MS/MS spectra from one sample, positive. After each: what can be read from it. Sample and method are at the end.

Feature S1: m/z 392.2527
57.0704 (2), 69.0703 (6, C5H9+), 70.0656 (7, C4H8N+), 86.0967 (100, C5H12N+), 87.1002 (3), 114.0915 (3), 120.0806 (59, C8H10N+), 149.0228 (67, C8H5O3+), 150.0269 (7), 199.1801 (18, C11H23N2O+), 233.1641 (24, C14H21N2O+), 279.1686 (14)
-> [M+H]+ of C21H33N3O4; a weak lead is Leu-Phe-Ile, CCC(C)C(NC(=O)C(Cc1ccccc1)NC(=O)C(N)CC(C)C)C(=O)O or something close to it. Retention time: 450 s.
Structure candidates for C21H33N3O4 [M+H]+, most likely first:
- Ile-Phe-Ile, CCC(C)C(N)C(=O)NC(Cc1ccccc1)C(=O)NC(C(=O)O)C(C)CC, p=0.09
- Leu-Phe-Ile, CCC(C)C(NC(=O)C(Cc1ccccc1)NC(=O)C(N)CC(C)C)C(=O)O, p=0.07
- Leu-Phe-Leu, CC(C)CC(N)C(=O)NC(Cc1ccccc1)C(=O)NC(CC(C)C)C(=O)O, p=0.05
- Ile-Phe-Leu, CCC(C)C(N)C(=O)NC(Cc1ccccc1)C(=O)NC(CC(C)C)C(=O)O, p=0.03
- none of these, p=0.76

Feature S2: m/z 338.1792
69.0703 (2), 70.0655 (5), 85.1096 (2), 86.0965 (6), 90.0237 (3), 111.1164 (3), 120.0813 (4), 165.0902 (6, C10H13O2+), 183.1013 (5, C10H15O3+), 193.0852 (28, C11H13O3+), 211.0945 (22), 221.0958 (6), 224.0367 (4), 237.0908 (18), 239.1060 (22), 241.1439 (4), 249.0917 (4), 267.0991 (6), 267.1243 (5), 285.1047 (5), 285.1327 (100, C14H21O6+ loss of 2 H2O + NH3), 286.1356 (7), 303.1420 (20), 304.1458 (4)
-> A weak lead: MG 11:2;O4, C14H24O8, [M+NH4]+. Retention time: 450 s.

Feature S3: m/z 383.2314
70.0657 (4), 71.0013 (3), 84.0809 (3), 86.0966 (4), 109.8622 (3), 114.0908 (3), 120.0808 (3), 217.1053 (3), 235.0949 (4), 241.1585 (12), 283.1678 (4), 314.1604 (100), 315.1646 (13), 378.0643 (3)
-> Ion formula probably C23H31N2O3+. This scan alone may not settle the call. Retention time: 454 s.

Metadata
The study covers: Bacteria, Fungi
MS platform: Q Exactive Plus
Run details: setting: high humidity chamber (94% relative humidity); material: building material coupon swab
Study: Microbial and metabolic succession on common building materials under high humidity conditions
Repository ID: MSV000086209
